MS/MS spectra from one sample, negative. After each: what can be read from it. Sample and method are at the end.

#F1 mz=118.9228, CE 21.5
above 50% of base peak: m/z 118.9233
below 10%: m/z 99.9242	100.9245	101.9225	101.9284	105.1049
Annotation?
Reads as inorganic or metal-containing ion. The spectrum may be mixed. Retention 38.6 min.

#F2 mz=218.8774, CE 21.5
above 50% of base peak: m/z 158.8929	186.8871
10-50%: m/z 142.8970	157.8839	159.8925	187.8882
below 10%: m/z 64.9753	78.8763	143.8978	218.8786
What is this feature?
Reads as inorganic or metal-containing ion. Retention 38.6 min.

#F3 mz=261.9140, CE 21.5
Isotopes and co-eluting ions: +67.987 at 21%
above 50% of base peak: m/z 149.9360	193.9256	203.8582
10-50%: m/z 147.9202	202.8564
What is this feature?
Reads as inorganic or metal-containing ion. Retention 38.6 min.

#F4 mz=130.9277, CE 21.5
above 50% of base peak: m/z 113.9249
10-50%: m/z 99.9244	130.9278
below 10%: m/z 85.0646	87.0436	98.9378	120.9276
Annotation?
Reads as inorganic or metal-containing ion. Retention 38.6 min.

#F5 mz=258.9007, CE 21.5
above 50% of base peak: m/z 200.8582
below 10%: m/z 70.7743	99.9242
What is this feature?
Reads as inorganic or metal-containing ion. This scan alone may not settle the call. Retention 38.6 min.

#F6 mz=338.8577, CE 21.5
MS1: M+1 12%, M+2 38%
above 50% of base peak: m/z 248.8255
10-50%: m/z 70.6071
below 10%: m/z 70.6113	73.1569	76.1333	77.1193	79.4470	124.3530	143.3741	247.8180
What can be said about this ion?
Reads as inorganic or metal-containing ion. This scan alone may not settle the call. Retention 38.6 min.

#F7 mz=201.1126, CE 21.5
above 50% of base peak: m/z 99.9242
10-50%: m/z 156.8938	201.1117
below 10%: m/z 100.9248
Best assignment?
Reads as inorganic or metal-containing ion. The spectrum may be mixed. Retention 38.7 min.

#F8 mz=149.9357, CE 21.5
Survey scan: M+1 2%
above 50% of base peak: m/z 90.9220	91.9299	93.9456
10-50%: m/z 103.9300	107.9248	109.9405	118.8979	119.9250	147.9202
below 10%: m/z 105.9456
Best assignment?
Reads as inorganic or metal-containing ion. Retention 38.6 min.

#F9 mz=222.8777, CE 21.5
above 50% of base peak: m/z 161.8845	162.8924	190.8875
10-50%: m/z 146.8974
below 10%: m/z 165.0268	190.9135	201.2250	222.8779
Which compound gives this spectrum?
Reads as inorganic or metal-containing ion. Retention 38.6 min.

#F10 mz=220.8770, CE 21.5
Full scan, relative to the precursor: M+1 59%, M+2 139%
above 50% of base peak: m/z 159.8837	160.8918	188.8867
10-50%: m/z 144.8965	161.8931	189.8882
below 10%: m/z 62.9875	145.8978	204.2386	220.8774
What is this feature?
Reads as inorganic or metal-containing ion. Retention 38.6 min.

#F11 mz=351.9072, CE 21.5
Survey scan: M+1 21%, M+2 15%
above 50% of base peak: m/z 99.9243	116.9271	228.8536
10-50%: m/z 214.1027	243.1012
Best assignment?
Reads as inorganic or metal-containing ion. Retention 38.6 min.

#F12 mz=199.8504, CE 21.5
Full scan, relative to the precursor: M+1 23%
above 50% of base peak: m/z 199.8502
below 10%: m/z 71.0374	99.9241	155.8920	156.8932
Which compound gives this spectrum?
Reads as inorganic or metal-containing ion. Retention 38.7 min.

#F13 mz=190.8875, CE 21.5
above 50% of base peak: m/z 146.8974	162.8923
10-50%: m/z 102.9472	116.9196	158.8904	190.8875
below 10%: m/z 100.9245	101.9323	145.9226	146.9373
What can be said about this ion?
Reads as inorganic or metal-containing ion. Retention 38.6 min.

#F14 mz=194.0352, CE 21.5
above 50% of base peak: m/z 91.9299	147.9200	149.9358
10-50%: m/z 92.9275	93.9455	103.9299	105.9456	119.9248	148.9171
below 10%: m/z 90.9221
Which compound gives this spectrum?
Reads as inorganic or metal-containing ion. The spectrum may be mixed. Retention 38.6 min.

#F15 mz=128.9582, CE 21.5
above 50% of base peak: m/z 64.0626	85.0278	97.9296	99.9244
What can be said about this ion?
Reads as inorganic or metal-containing ion. This scan alone may not settle the call. The spectrum may be mixed. Retention 38.6 min.

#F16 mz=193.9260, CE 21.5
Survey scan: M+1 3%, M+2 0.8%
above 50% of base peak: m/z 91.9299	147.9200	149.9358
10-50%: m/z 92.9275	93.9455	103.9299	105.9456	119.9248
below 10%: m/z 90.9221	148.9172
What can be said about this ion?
Reads as inorganic or metal-containing ion. Retention 38.7 min.

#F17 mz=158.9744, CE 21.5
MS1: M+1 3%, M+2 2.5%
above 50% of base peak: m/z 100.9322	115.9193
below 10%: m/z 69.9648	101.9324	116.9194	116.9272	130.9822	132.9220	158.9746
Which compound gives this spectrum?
Reads as inorganic or metal-containing ion. Retention 38.6 min.

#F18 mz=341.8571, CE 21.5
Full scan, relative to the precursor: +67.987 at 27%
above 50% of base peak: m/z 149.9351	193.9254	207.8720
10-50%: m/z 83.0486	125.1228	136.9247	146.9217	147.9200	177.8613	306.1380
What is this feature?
Reads as inorganic or metal-containing ion. Retention 38.6 min.

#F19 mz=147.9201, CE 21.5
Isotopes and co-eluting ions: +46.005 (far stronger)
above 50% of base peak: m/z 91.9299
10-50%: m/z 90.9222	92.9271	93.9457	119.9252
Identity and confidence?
Reads as inorganic or metal-containing ion. Retention 38.7 min.

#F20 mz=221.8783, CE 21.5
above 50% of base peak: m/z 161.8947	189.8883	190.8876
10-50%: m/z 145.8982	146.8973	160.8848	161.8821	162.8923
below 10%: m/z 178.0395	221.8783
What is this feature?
Reads as inorganic or metal-containing ion. Retention 38.7 min.

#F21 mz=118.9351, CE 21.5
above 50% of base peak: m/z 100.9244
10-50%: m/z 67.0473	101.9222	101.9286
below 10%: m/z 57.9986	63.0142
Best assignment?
Reads as inorganic or metal-containing ion. The spectrum may be mixed. Retention 38.6 min.

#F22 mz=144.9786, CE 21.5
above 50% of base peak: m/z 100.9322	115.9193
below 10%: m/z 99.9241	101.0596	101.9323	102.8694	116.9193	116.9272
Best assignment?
Reads as inorganic or metal-containing ion. The spectrum may be mixed. Retention 38.6 min.

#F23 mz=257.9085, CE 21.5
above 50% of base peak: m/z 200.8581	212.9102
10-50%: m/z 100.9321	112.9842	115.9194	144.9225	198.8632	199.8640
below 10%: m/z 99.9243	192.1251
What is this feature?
Reads as inorganic or metal-containing ion. Retention 38.7 min.

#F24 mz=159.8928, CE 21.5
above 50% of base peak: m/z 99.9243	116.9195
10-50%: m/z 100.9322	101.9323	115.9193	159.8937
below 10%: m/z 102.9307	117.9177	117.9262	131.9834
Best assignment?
Reads as inorganic or metal-containing ion. The spectrum may be mixed. Retention 38.6 min.

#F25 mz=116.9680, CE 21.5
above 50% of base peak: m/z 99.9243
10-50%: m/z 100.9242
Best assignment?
Reads as inorganic or metal-containing ion. This scan alone may not settle the call. The spectrum may be mixed. Retention 38.6 min.

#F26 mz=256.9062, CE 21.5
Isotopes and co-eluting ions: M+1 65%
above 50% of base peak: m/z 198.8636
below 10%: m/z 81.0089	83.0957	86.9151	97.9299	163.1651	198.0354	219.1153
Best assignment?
Reads as inorganic or metal-containing ion. Retention 38.7 min.

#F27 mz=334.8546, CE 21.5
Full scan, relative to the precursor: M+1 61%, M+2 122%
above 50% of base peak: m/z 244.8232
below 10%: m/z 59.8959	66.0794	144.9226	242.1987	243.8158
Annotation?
Reads as inorganic or metal-containing ion. Retention 38.7 min.

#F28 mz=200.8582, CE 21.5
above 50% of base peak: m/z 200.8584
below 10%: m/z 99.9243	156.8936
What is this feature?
Reads as inorganic or metal-containing ion. This scan alone may not settle the call. Retention 38.6 min.

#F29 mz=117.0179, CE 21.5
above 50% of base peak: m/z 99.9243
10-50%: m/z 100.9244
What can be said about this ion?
Reads as inorganic or metal-containing ion. This scan alone may not settle the call. The spectrum may be mixed. Retention 38.7 min.

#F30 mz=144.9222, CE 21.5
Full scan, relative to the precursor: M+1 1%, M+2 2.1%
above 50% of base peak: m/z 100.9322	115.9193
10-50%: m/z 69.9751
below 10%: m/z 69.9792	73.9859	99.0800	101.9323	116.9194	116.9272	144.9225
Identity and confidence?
Reads as inorganic or metal-containing ion. Retention 38.7 min.

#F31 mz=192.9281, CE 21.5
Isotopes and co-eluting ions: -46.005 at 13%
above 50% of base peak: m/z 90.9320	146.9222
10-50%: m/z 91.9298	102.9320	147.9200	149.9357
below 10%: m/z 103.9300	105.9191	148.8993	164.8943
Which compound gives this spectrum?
Reads as inorganic or metal-containing ion. Retention 38.6 min.

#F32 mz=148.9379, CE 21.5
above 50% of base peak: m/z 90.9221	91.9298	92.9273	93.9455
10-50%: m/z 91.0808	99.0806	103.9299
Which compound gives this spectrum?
Reads as inorganic or metal-containing ion. The spectrum may be mixed. Retention 38.6 min.

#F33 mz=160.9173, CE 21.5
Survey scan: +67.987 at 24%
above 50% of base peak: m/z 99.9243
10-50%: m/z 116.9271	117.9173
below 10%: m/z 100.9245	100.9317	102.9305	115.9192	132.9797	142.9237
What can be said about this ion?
Reads as inorganic or metal-containing ion. Retention 38.6 min.

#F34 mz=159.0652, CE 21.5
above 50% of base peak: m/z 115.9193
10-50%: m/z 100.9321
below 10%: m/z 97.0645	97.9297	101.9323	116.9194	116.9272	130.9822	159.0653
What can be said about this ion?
Reads as inorganic or metal-containing ion. The spectrum may be mixed. Retention 38.7 min.

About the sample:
Sample origin: Solanum lycopersicum
MS platform: Thermo Q Exactive Plus Orbitrap
Preparation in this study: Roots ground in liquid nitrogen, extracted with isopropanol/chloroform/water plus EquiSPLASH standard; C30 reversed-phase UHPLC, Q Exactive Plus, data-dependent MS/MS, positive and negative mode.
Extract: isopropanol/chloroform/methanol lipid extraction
Treatment: hypoxia (48 h waterlogging)
Strain: Moneymaker
Material: roots
Method: C30 reversed phase, negative mode
Title: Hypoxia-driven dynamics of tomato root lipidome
